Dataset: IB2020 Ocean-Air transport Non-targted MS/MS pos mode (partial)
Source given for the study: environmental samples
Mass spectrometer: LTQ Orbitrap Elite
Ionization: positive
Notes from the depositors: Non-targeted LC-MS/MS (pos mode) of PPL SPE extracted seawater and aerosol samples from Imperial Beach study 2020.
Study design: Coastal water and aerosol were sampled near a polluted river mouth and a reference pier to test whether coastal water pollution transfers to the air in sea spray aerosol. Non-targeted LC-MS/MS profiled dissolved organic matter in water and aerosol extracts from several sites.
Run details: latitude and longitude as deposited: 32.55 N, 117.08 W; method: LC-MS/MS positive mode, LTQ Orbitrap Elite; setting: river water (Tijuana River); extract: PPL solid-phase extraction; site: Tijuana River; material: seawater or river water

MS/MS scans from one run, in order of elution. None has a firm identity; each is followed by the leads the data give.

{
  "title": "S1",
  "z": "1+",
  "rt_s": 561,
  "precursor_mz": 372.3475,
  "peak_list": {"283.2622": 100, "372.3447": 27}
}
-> Tentative composition C22H46NO3+. (p = 0.87).
Peak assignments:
372.3447 C22H46NO3+ (precursor)
283.2622 C18H35O2+ (C4H11NO lost)

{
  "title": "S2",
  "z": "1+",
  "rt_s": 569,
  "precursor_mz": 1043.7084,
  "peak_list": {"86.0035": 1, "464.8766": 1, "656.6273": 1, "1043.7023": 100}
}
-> Tentative composition C52H105N2O14P2+. Another ion of the same compound would help confirm this. (p = 0.73)

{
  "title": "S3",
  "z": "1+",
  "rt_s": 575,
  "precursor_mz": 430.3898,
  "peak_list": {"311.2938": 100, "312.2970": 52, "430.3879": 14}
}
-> [M]+ of C25H52NO4; a weak lead is bis(2-hydroxyethyl)-methyl-(2-octadecanoyloxyethyl)azanium, CCCCCCCCCCCCCCCCCC(=O)OCC[N+](C)(CCO)CCO or something close to it. (p = 0.62).
Structure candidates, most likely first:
0.62 bis(2-hydroxyethyl)-methyl-(2-octadecanoyloxyethyl)azanium, CCCCCCCCCCCCCCCCCC(=O)OCC[N+](C)(CCO)CCO as [M]+
0.04 2-(2-prop-2-enoxyethoxy)ethyl octadecanoate, C=CCOCCOCCOC(=O)CCCCCCCCCCCCCCCCC as [M+NH4]+
0.03 2-[2-[2-(methylamino)ethoxy]ethoxy]ethyl octadecanoate, CCCCCCCCCCCCCCCCCC(=O)OCCOCCOCCNC as [M+H]+
0.31 none of these
Peak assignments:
430.3879 C25H52NO4+ (precursor)
311.2938 C20H39O2+

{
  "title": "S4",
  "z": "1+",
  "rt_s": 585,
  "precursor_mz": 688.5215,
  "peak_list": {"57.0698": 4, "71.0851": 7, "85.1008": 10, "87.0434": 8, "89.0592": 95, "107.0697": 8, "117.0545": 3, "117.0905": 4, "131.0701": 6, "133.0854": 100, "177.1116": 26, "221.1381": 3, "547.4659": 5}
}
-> [M+NH4]+ of C34H70O12; a weak lead is CCCCCCCCCCCCOCCOCCOCCOCCOCCOCCOCCOCCOCCOCCOCCO or something close to it. (p = 0.54).
Structure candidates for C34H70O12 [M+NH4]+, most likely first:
0.54 CCCCCCCCCCCCOCCOCCOCCOCCOCCOCCOCCOCCOCCOCCOCCO
0.46 none of these
Peak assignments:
177.1116 C8H17O4+
133.0854 C6H13O3+
131.0701 C6H11O3+
117.0905 C6H13O2+
107.0697 C4H11O3+
89.0592 C4H9O2+
87.0434 C4H7O2+
85.1008 C6H13+
71.0851 C5H11+
57.0698 C4H9+

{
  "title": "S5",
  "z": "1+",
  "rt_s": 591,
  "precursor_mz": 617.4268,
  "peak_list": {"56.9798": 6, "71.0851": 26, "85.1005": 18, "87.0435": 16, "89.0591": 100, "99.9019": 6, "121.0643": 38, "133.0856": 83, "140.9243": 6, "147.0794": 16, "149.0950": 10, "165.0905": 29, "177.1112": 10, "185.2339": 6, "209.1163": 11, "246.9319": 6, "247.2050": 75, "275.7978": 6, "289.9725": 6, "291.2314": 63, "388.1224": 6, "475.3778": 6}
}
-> [M+H]+ of C33H60O10, probably Nonoxynol-9, CCCCCCCCCc1ccc(OCCOCCOCCOCCOCCOCCOCCOCCOCCO)cc1. Likely class: Phenol ethers. (p = 0.73).
Structure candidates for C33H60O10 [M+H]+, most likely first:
0.73 Nonoxynol-9, CCCCCCCCCc1ccc(OCCOCCOCCOCCOCCOCCOCCOCCOCCO)cc1
0.04 CCC(C)CC(C)(CC)c1ccc(OCCOCCOCCOCCOCCOCCOCCOCCOCCO)cc1
0.23 none of these
Peak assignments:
475.3778 C30H51O4+
291.2314 C19H31O2+ from *CCOCCOc1ccc(CCCCCCCCC)cc1
247.2050 C17H27O+ from *CCOc1ccc(CCCCCCCCC)cc1
209.1163 C12H17O3+
177.1112 C8H17O4+ from *CCOCCOCCOCCO
165.0905 C10H13O2+
149.0950 C10H13O+
147.0794 C10H11O+
133.0856 C6H13O3+ from *CCOCCOCCO
121.0643 C8H9O+
89.0591 C4H9O2+ from *CCOCCO
87.0435 C4H7O2+
85.1005 C6H13+ from *CCCCCC
71.0851 C5H11+ from *CCCCC

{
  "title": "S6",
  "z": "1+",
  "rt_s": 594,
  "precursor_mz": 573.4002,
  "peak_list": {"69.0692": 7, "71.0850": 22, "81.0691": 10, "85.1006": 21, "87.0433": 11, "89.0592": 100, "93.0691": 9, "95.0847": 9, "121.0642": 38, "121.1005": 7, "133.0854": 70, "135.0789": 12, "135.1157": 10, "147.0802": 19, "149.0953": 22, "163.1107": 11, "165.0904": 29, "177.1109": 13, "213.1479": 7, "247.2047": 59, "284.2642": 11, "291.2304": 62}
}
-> [M+H]+ of C31H56O9; a weak lead is CCCCCCCCCc1ccc(OCCOCCOCCOCCOCCOCCOCCOCCO)cc1 or something close to it. (p = 0.52).
Structure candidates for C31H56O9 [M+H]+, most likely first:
0.24 CCCCCCCCCc1ccc(OCCOCCOCCOCCOCCOCCOCCOCCO)cc1
0.06 CCCCCCC(C)(C)c1ccc(OCCOCCOCCOCCOCCOCCOCCOCCO)cc1
0.03 CCC(C)CCC(CC)c1ccc(OCCOCCOCCOCCOCCOCCOCCOCCO)cc1
0.67 none of these
Peak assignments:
291.2304 C19H31O2+
247.2047 C17H27O+
213.1479 C12H21O3+
165.0904 C10H13O2+
163.1107 C11H15O+
149.0953 C10H13O+
147.0802 C10H11O+
135.1157 C10H15+
135.0789 C9H11O+
121.1005 C9H13+
121.0642 C8H9O+
95.0847 C7H11+
93.0691 C7H9+
87.0433 C4H7O2+
85.1006 C6H13+
81.0691 C6H9+
71.0850 C5H11+
69.0692 C5H9+

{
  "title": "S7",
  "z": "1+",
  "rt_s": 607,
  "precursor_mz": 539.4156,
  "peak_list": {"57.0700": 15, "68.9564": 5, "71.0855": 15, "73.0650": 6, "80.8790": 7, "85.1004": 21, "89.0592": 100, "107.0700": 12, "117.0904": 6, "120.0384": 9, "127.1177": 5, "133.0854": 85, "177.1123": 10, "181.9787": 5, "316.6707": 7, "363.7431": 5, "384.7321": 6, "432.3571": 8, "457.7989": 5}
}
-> [M+H]+ of C28H58O9; a weak lead is Octaethylene glycol monododecyl ether, CCCCCCCCCCCCOCCOCCOCCOCCOCCOCCOCCOCCO or something close to it. (p = 0.69).
Structure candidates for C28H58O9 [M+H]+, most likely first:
0.69 Octaethylene glycol monododecyl ether, CCCCCCCCCCCCOCCOCCOCCOCCOCCOCCOCCOCCO
0.31 none of these
Peak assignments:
177.1123 C8H17O4+
133.0854 C6H13O3+
117.0904 C6H13O2+
107.0700 C4H11O3+
89.0592 C4H9O2+
85.1004 C6H13+
73.0650 C4H9O+
71.0855 C5H11+
57.0700 C4H9+

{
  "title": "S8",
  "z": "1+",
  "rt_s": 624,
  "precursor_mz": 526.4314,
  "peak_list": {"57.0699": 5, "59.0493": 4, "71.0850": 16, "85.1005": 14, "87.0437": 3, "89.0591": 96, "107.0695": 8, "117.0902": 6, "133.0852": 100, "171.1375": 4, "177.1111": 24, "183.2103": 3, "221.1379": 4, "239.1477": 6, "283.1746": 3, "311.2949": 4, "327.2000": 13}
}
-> [M+NH4]+ of C27H56O8; a weak lead is CCCCCCCCCCCCCOCCOCCOCCOCCOCCOCCOCCO or something close to it. (p = 0.52).
Structure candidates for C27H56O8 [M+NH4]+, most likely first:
0.39 CCCCCCCCCCCCCOCCOCCOCCOCCOCCOCCOCCO
0.04 CC(C)CCCCCCCCCCOCCOCCOCCOCCOCCOCCOCCO
0.57 none of these
Peak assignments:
327.2000 C14H31O8+
239.1477 C10H23O6+
171.1375 C10H19O2+
117.0902 C6H13O2+
107.0695 C4H11O3+
85.1005 C6H13+
71.0850 C5H11+
57.0699 C4H9+

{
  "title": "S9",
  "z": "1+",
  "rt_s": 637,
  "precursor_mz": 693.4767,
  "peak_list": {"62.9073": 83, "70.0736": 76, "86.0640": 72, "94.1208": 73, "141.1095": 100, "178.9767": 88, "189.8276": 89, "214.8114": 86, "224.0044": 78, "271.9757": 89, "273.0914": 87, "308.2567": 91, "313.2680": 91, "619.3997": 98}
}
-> Tentative composition C34H70NaO12+. Another ion of the same compound would help confirm this. Much of the strong signal is not assigned to this ion.

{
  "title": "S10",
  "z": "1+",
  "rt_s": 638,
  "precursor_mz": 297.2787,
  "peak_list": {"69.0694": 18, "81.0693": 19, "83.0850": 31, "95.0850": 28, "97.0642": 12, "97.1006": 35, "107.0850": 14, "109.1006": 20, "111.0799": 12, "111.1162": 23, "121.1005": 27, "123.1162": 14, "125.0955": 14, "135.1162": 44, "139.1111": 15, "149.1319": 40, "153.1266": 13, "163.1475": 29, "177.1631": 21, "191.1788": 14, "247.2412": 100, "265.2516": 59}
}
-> C19H37O2+; most likely C19H36O2 as [M+H]+. No structure assigned. (p = 0.84).
Peak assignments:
265.2516 C18H33O+ (CH4O lost)
247.2412 C18H31+ (CH6O2 lost)
163.1475 C12H19+
153.1266 C10H17O+
149.1319 C11H17+
139.1111 C9H15O+
135.1162 C10H15+
125.0955 C8H13O+
123.1162 C9H15+
121.1005 C9H13+
111.1162 C8H15+
111.0799 C7H11O+
109.1006 C8H13+
107.0850 C8H11+
97.1006 C7H13+
97.0642 C6H9O+
95.0850 C7H11+
83.0850 C6H11+
81.0693 C6H9+
69.0694 C5H9+

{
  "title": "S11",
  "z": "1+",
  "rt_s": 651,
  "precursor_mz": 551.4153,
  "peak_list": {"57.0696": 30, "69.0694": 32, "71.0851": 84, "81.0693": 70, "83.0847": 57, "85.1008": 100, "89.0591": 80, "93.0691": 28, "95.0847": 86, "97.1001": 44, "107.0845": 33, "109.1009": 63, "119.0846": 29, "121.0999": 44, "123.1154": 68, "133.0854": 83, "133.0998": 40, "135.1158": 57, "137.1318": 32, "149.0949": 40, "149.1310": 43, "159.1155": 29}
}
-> Tentative composition C29H59O9+. Another ion of the same compound would help confirm this. (p = 0.78).
Peak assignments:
159.1155 C12H15+
149.1310 C11H17+
149.0949 C10H13O+
137.1318 C10H17+
135.1158 C10H15+
133.0998 C10H13+
133.0854 C6H13O3+
123.1154 C9H15+
121.0999 C9H13+
119.0846 C9H11+
109.1009 C8H13+
107.0845 C8H11+
97.1001 C7H13+
95.0847 C7H11+
93.0691 C7H9+
89.0591 C4H9O2+
85.1008 C6H13+
83.0847 C6H11+
81.0693 C6H9+
71.0851 C5H11+
69.0694 C5H9+
57.0696 C4H9+

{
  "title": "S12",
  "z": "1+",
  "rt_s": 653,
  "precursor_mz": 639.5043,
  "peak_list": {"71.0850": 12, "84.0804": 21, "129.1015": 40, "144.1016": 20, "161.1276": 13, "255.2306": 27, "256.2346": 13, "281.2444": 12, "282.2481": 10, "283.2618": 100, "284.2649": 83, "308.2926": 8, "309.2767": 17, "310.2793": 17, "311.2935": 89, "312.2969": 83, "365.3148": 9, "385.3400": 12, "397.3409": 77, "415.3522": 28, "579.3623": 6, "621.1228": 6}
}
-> Low-mass fragments fit 161.1276 C7H17N2O2+, 144.1016 C7H14NO2+, 129.1015 C6H13N2O+, 84.0804 C5H10N+, 71.0850 C5H11+.

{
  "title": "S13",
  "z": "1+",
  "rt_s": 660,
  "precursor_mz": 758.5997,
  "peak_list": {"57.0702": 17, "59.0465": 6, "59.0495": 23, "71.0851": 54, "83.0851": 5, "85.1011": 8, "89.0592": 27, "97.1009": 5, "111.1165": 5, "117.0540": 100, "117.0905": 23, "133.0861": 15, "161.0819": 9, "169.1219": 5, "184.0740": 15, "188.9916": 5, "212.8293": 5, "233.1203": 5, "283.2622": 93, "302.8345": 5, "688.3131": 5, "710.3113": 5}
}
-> Tentative composition C39H84NO12+. (p = 0.71).
Peak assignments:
283.2622 C18H35O2+
184.0740 C12H10NO+
169.1219 C10H17O2+
133.0861 C6H13O3+
117.0905 C6H13O2+
117.0540 C5H9O3+
111.1165 C8H15+
97.1009 C7H13+
89.0592 C4H9O2+
85.1011 C6H13+
83.0851 C6H11+
71.0851 C5H11+
59.0495 C3H7O+
57.0702 C4H9+

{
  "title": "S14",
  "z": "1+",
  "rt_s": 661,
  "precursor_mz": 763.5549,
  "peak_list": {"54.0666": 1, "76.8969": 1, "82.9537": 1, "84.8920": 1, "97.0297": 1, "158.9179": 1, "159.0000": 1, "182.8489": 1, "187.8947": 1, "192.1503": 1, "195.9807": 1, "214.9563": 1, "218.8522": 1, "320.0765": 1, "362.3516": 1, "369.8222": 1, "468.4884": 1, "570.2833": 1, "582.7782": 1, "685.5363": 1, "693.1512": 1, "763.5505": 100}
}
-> Tentative composition C39H80NaO12+. Another ion of the same compound would help confirm this.

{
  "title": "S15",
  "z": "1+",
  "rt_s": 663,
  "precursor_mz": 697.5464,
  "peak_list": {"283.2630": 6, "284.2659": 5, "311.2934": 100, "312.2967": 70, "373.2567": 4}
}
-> Tentative composition C37H77O11+. Another ion of the same compound would help confirm this. (p = 0.81).
Peak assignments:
373.2567 C20H37O6+
311.2934 C20H39O2+

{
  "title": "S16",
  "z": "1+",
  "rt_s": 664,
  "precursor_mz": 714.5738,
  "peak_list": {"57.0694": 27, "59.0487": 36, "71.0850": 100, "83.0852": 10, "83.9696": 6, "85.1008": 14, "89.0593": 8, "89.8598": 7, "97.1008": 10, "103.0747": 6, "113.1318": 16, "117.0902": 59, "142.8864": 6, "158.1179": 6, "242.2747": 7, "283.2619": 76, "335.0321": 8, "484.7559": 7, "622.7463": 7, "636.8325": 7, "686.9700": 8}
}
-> C37H80NO11+; most likely C37H76O11 as [M+NH4]+. No structure assigned. (p = 0.80).
Structure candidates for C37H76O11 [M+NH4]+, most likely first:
0.33 CCCCCCCCCCCCOCC(C)OCC(C)OCC(C)OCC(C)OCC(C)OCCOCCOCCOCCOCCO
0.03 CCCCCCCCCCCCCOCC(C)OCC(C)OCC(C)OCC(C)OCCOCCOCCOCCOCCOCCO
0.64 none of these
Peak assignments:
283.2619 C18H35O2+
117.0902 C6H13O2+
113.1318 C8H17+
103.0747 C5H11O2+
97.1008 C7H13+
85.1008 C6H13+
83.0852 C6H11+
71.0850 C5H11+
59.0487 C3H7O+
57.0694 C4H9+

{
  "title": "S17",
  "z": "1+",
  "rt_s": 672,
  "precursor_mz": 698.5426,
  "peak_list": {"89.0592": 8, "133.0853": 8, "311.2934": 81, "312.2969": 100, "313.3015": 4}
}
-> Ion formula C36H76NO11+; adduct and structure open. A better scan would help confirm this. Much of the strong signal is not assigned to this ion.

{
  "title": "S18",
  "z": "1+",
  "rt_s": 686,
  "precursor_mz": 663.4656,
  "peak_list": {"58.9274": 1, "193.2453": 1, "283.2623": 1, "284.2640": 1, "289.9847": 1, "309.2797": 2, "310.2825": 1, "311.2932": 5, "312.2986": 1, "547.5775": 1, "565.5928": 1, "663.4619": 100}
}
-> Ion formula C33H68NaO11+; adduct and structure open. Another ion of the same compound would help confirm this.

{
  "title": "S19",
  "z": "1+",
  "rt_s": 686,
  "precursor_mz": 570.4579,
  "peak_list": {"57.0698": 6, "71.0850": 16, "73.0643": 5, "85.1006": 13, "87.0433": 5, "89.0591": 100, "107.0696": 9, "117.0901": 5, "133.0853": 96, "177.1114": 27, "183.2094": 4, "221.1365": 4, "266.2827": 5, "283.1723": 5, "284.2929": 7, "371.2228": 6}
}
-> [M+NH4]+ of C29H60O9; a weak lead is CCCCCCCCCCCCCOCCOCCOCCOCCOCCOCCOCCOCCO or something close to it. Likely class: Organooxygen compounds. (p = 0.52).
Structure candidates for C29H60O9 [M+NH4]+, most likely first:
0.26 CCCCCCCCCCCCCOCCOCCOCCOCCOCCOCCOCCOCCO
0.10 CC(C)CCCCCCCCCCOCCOCCOCCOCCOCCOCCOCCOCCO
0.64 none of these
Peak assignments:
284.2929 C18H38NO+
266.2827 C18H36N+
177.1114 C8H17O4+
133.0853 C6H13O3+
117.0901 C6H13O2+
107.0696 C4H11O3+
89.0591 C4H9O2+
87.0433 C4H7O2+
85.1006 C6H13+
73.0643 C4H9O+
71.0850 C5H11+
57.0698 C4H9+

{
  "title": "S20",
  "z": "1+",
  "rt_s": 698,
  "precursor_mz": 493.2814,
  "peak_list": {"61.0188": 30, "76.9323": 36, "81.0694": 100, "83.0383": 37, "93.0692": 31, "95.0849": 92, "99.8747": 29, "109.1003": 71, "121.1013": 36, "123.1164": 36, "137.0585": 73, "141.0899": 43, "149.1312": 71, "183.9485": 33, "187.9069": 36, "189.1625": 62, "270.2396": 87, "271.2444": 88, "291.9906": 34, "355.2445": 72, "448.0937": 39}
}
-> C22H46NaO8S+; most likely C22H46O8S as [M+Na]+. No structure assigned. A better scan would help confirm this. (p = 0.86).
Peak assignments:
355.2445 C18H36NaO5+
271.2444 C17H35S+
189.1625 C14H21+
149.1312 C11H17+
141.0899 C8H13O2+
137.0585 C8H9O2+
123.1164 C9H15+
121.1013 C9H13+
109.1003 C8H13+
95.0849 C7H11+
93.0692 C7H9+
81.0694 C6H9+

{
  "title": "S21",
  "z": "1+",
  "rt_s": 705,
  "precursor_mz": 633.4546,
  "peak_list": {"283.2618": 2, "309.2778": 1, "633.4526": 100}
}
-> C32H66NaO10+; most likely C32H66O10 as [M+Na]+. No structure assigned. Another ion of the same compound would help confirm this. (p = 0.84).
Peak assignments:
633.4526 C32H66NaO10+ (precursor)
309.2778 C20H37O2+
283.2618 C18H35O2+

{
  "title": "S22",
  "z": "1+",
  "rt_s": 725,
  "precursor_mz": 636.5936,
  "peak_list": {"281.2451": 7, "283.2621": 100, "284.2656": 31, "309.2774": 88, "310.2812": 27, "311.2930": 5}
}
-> C40H78NO4+; most likely C40H78NO4 as [M]+. No structure assigned. Likely class: Fatty Acyls. (p = 0.87).
Structure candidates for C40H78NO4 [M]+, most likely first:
0.21 CCCCCCCCC=CCCCCCCCC(=O)OCC[N+](C)(C)CCOC(=O)CCCCCCCCCCCCCCC (in silico)
0.79 none of these
Peak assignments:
311.2930 C20H39O2+
309.2774 C20H37O2+
283.2621 C18H35O2+
